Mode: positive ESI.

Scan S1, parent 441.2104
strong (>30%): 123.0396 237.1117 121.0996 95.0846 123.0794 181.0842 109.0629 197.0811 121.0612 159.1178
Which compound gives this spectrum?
Ion C20H34NaO9+, likely [M+Na]+ of C20H34O9; structure open. A better scan would help confirm this. tR 357 s.
Fragment ions: m/z 237.1117 C13H17O4+ | m/z 197.0811 C10H13O4+ | m/z 121.0612 C6H10NaO+ | m/z 109.0629 C5H10NaO+ | m/z 95.0846 C7H11+

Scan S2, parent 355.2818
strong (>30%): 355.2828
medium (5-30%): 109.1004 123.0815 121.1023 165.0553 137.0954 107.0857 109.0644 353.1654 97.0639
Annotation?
Low-mass fragments fit 109.1004 C8H13+, 109.0644 C7H9O+, 107.0857 C8H11+. tR 334 s.

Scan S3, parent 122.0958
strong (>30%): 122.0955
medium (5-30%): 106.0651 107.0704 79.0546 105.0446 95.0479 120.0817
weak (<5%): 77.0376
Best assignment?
Best ion formula, uncertain: C8H12N+. A better scan would help confirm this. tR 386 s.
Structure candidates for C8H11N [M+H]+, most likely first: 2,4,6-Trimethylpyridine, Cc1cc(C)nc(C)c1 0.21 | something else 0.79
Fragment ions: m/z 122.0955 precursor | m/z 106.0651 C7H8N+ | m/z 79.0546 C6H7+ | m/z 77.0376 C6H5+

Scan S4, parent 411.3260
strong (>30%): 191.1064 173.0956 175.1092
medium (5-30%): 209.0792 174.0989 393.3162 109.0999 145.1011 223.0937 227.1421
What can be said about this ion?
The ion is C28H43O2+. A better scan would help confirm this. tR 381 s.
Fragment ions: m/z 227.1421 C16H19O+ | m/z 191.1064 C12H15O2+ | m/z 173.0956 C12H13O+ | m/z 145.1011 C11H13+ | m/z 109.0999 C8H13+

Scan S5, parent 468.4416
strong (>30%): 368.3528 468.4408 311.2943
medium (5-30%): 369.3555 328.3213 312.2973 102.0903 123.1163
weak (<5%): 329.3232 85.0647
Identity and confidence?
Tentatively CCCCCCCCCCCCCCCCCC(=O)OCCN1C(C)(C)CC(O)CC1(C)C or a related isomer (C29H57NO3, [M+H]+). tR 331 s.
Structure candidates for C29H57NO3 [M+H]+, most likely first: CCCCCCCCCCCCCCCCCC(=O)OCCN1C(C)(C)CC(O)CC1(C)C 0.62 | something else 0.38
Fragment ions: m/z 468.4408 precursor | m/z 368.3528 C23H46NO2+ | m/z 328.3213 C20H42NO2+ | m/z 311.2943 C20H39O2+ | m/z 123.1163 C9H15+ | m/z 102.0903 C5H12NO+

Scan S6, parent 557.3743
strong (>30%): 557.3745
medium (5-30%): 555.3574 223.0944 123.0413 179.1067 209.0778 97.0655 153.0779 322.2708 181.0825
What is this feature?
Unknown. tR 308 s.

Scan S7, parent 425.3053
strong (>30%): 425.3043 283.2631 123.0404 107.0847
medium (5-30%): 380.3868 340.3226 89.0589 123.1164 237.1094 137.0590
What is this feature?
Best ion formula, uncertain: C28H41O3+. tR 332 s.

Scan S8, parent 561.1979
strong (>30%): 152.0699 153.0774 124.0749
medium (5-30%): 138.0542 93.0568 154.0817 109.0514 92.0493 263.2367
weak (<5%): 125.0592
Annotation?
Low-mass fragments fit 152.0699 C8H10NO2+, 92.0493 C6H6N+. tR 363 s.

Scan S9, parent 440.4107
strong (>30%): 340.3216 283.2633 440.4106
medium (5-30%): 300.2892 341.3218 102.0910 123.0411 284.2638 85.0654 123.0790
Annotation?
Best ion formula, uncertain: C27H54NO3+. A better scan would help confirm this. tR 315 s.

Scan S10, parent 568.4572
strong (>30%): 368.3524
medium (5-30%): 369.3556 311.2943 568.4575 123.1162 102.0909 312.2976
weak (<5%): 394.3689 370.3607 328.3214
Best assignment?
Ion C33H62NO6+, likely [M+H]+ of C33H61NO6; structure open. tR 337 s.
Structure candidates for C33H61NO6 [M+H]+, most likely first: CCCCCCCCCCCCCCCCCC(=O)OCCN1C(C)(C)CC(OC(=O)CCC(=O)O)CC1(C)C (in silico) 0.21 | something else 0.79
Fragment ions: m/z 568.4575 precursor | m/z 368.3524 C23H46NO2+ | m/z 311.2943 C20H39O2+ | m/z 123.1162 C9H15+ | m/z 102.0909 C5H12NO+

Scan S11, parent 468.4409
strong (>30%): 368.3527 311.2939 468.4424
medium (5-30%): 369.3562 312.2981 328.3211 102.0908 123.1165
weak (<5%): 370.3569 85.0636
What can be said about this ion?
Ranked ion formulas (unconfirmed): C29H58NO3+ 0.85. If right, neutral C29H57NO3, [M+H]+. Assuming C29H58NO3+: fragments: 368.3527 C23H46NO2+, 328.3211 C20H42NO2+, 311.2939 C20H39O2+, 123.1165 C9H15+, 102.0908 C5H12NO+. tR 333 s.

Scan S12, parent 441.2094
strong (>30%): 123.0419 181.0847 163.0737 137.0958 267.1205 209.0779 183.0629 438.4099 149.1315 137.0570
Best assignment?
Ion C20H34NaO9+, likely [M+Na]+ of C20H34O9; structure open. A better scan would help confirm this. tR 364 s.
Fragment ions: m/z 209.0779 C9H14NaO4+ | m/z 183.0629 C7H12NaO4+ | m/z 181.0847 C10H13O3+ | m/z 149.1315 C11H17+ | m/z 137.0958 C9H13O+ | m/z 137.0570 C6H10NaO2+

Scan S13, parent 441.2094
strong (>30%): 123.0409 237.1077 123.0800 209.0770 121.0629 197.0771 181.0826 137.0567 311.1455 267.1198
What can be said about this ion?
Ion C20H34NaO9+, likely [M+Na]+ of C20H34O9; structure open. A better scan would help confirm this. tR 389 s.
Fragment ions: m/z 311.1455 C14H24NaO6+ | m/z 267.1198 C12H20NaO5+ | m/z 237.1077 C11H18NaO4+ | m/z 209.0770 C9H14NaO4+ | m/z 197.0771 C8H14NaO4+ | m/z 181.0826 C8H14NaO3+ | m/z 137.0567 C6H10NaO2+ | m/z 121.0629 C6H10NaO+

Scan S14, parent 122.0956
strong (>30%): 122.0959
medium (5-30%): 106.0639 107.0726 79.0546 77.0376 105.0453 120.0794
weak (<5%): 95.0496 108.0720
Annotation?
Best ion formula, uncertain: C8H12N+. A better scan would help confirm this. tR 383 s.
Structure candidates for C8H11N [M+H]+, most likely first: 2,4,6-Trimethylpyridine, Cc1cc(C)nc(C)c1 0.21 | something else 0.79
Fragment ions: m/z 122.0959 precursor | m/z 107.0726 C7H9N+• | m/z 106.0639 C7H8N+ | m/z 79.0546 C6H7+ | m/z 77.0376 C6H5+

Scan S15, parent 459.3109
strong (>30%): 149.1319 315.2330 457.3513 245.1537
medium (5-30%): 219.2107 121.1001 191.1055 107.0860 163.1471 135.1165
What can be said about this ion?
Ion C28H43O5+, likely [M+H]+ of C28H42O5; structure open. tR 360 s.
Structure candidates for C28H42O5 [M+H]+, most likely first: Chaxine B, CC(C)C(C)C=CC(C)C1CCC2C(=CC(=O)OC3(C)CCC(O)CC3=O)C(=O)CCC21C 0.31 | something else 0.69
Fragment ions: m/z 245.1537 C16H21O2+ | m/z 219.2107 C16H27+ | m/z 191.1055 C12H15O2+ | m/z 163.1471 C12H19+ | m/z 149.1319 C11H17+ | m/z 135.1165 C10H15+ | m/z 121.1001 C9H13+ | m/z 107.0860 C8H11+

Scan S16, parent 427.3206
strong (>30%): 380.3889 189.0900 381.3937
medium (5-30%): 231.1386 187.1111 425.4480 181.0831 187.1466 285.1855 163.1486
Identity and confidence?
Best ion formula, uncertain: C28H43O3+. tR 359 s.

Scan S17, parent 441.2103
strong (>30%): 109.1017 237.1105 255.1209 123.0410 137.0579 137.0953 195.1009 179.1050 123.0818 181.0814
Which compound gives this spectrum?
Ion C20H34NaO9+, likely [M+Na]+ of C20H34O9; structure open. A better scan would help confirm this. tR 369 s.
Fragment ions: m/z 255.1209 C13H19O5+ | m/z 237.1105 C13H17O4+ | m/z 195.1009 C11H15O3+ | m/z 179.1050 C11H15O2+ | m/z 137.0953 C9H13O+ | m/z 109.1017 C8H13+

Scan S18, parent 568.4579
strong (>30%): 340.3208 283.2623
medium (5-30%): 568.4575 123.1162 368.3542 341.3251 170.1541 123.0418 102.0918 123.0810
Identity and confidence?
Ion C33H62NO6+, likely [M+H]+ of C33H61NO6; structure open. A better scan would help confirm this. tR 342 s.
Structure candidates for C33H61NO6 [M+H]+, most likely first: CCCCCCCCCCCCCCCCCC(=O)OCCN1C(C)(C)CC(OC(=O)CCC(=O)O)CC1(C)C (in silico) 0.15 | something else 0.85
Fragment ions: m/z 568.4575 precursor | m/z 340.3208 C21H42NO2+ | m/z 283.2623 C18H35O2+ | m/z 170.1541 C10H20NO+ | m/z 123.1162 C9H15+ | m/z 102.0918 C5H12NO+

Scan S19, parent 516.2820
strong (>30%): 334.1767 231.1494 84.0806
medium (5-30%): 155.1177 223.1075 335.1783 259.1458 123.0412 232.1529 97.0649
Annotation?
Ion C26H38N5O6+, likely [M+H]+ of C26H37N5O6; structure open. tR 317 s.
Fragment ions: m/z 231.1494 C14H19N2O+ | m/z 223.1075 C11H15N2O3+ | m/z 155.1177 C8H15N2O+ | m/z 97.0649 C6H9O+ | m/z 84.0806 C5H10N+

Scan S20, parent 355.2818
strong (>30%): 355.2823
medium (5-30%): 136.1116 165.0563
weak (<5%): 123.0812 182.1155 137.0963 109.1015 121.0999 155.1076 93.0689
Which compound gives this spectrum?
Low-mass fragments fit 137.0963 C9H13O+, 136.1116 C9H14N+, 121.0999 C9H13+, 109.1015 C8H13+, 93.0689 C7H9+. tR 339 s.

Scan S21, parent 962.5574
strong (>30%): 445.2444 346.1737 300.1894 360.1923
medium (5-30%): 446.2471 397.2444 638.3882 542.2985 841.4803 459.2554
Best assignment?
No confident match or formula. tR 316 s.

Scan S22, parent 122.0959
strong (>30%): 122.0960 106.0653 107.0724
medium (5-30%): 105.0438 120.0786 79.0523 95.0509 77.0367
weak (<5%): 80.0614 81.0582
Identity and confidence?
Ion C8H12N+, likely [M+H]+ of C8H11N; structure open. A better scan would help confirm this. tR 374 s.
Structure candidates for C8H11N [M+H]+, most likely first: 2,4,6-Trimethylpyridine, Cc1cc(C)nc(C)c1 0.31 | 2,3,6-trimethylpyridine, Cc1ccc(C)c(C)n1 0.03 | something else 0.66
Fragment ions: m/z 122.0960 precursor | m/z 107.0724 C7H9N+• | m/z 106.0653 C7H8N+

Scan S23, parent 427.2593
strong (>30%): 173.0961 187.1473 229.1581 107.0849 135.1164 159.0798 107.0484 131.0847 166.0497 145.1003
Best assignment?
Ion C25H35N2O4+, likely [M+H]+ of C25H34N2O4; structure open. tR 320 s.
Fragment ions: m/z 229.1581 C16H21O+ | m/z 187.1473 C14H19+ | m/z 173.0961 C12H13O+ | m/z 166.0497 C8H8NO3+ | m/z 159.0798 C11H11O+ | m/z 145.1003 C11H13+ | m/z 135.1164 C10H15+ | m/z 131.0847 C10H11+ | m/z 107.0849 C8H11+ | m/z 107.0484 C7H7O+

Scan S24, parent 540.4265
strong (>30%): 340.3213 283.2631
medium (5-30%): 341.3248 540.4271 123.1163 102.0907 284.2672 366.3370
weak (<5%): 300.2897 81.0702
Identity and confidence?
Ion C31H58NO6+, likely [M+H]+ of C31H57NO6; structure open. tR 318 s.
Structure candidates for C31H57NO6 [M+H]+, most likely first: CCCCCCCCCCCCCCCC(=O)OCCN1C(C)(C)CC(OC(=O)CCC(=O)O)CC1(C)C (in silico) 0.23 | something else 0.77
Fragment ions: m/z 540.4271 precursor | m/z 366.3370 C23H44NO2+ | m/z 340.3213 C21H42NO2+ | m/z 283.2631 C18H35O2+ | m/z 123.1163 C9H15+ | m/z 102.0907 C5H12NO+

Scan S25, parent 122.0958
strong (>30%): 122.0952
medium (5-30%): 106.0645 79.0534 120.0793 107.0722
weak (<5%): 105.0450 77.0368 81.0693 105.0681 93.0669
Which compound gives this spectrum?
Ion C8H12N+, likely [M+H]+ of C8H11N; structure open. tR 392 s.
Structure candidates for C8H11N [M+H]+, most likely first: 2,4,6-Trimethylpyridine, Cc1cc(C)nc(C)c1 0.21 | 3,5-Xylidine, Cc1cc(C)cc(N)c1 0.04 | 2,3-Xylidine, Cc1cccc(N)c1C 0.03 | 2,4-Dimethylaniline, Cc1ccc(N)c(C)c1 0.03 | something else 0.69
Fragment ions: m/z 122.0952 precursor | m/z 107.0722 C7H9N+• | m/z 106.0645 C7H8N+ | m/z 81.0693 C6H9+ | m/z 79.0534 C6H7+

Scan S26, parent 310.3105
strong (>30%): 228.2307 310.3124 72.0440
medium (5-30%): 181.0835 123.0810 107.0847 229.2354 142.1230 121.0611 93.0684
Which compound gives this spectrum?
Best ion formula, uncertain: C20H40NO+. tR 379 s.
Fragment ions: m/z 310.3124 precursor | m/z 228.2307 C14H30NO+ | m/z 142.1230 C8H16NO+ | m/z 107.0847 C8H11+ | m/z 72.0440 C3H6NO+

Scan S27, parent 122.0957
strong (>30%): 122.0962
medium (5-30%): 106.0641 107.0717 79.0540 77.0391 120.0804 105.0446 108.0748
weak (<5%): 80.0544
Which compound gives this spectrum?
Ion C8H12N+, likely [M+H]+ of C8H11N; structure open. tR 394 s.
Structure candidates for C8H11N [M+H]+, most likely first: 2,4,6-Trimethylpyridine, Cc1cc(C)nc(C)c1 0.21 | 3,5-Xylidine, Cc1cc(C)cc(N)c1 0.04 | 2,3-Xylidine, Cc1cccc(N)c1C 0.03 | 2,4-Dimethylaniline, Cc1ccc(N)c(C)c1 0.03 | something else 0.69
Fragment ions: m/z 122.0962 precursor | m/z 107.0717 C7H9N+• | m/z 106.0641 C7H8N+ | m/z 79.0540 C6H7+ | m/z 77.0391 C6H5+

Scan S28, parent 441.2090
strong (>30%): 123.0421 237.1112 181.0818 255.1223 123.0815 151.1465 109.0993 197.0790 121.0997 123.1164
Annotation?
Ion C20H34NaO9+, likely [M+Na]+ of C20H34O9; structure open. A better scan would help confirm this. tR 372 s.
Fragment ions: m/z 255.1223 C13H19O5+ | m/z 237.1112 C13H17O4+ | m/z 123.1164 C9H15+ | m/z 121.0997 C9H13+

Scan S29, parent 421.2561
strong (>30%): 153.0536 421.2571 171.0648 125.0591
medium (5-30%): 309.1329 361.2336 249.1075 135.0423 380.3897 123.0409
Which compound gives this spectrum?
Losses from the precursor: C2H4O2 to 361.2336. tR 366 s.

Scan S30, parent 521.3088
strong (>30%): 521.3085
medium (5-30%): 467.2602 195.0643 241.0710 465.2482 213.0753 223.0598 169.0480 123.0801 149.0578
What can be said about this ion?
Ion C27H46NaO8+, likely [M+Na]+ of C27H46O8; structure open. A better scan would help confirm this. tR 377 s.
Fragment ions: m/z 521.3085 precursor | m/z 241.0710 C11H13O6+ | m/z 223.0598 C11H11O5+ | m/z 213.0753 C10H13O5+ | m/z 195.0643 C10H11O4+ | m/z 169.0480 C8H9O4+

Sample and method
Source: Pseudogymnoascus pannorum
Acquired on: impact HD
Preparation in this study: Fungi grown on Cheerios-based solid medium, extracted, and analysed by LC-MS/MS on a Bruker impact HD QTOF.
Material: fungal culture extract
Medium: Cheerios-based medium
Project: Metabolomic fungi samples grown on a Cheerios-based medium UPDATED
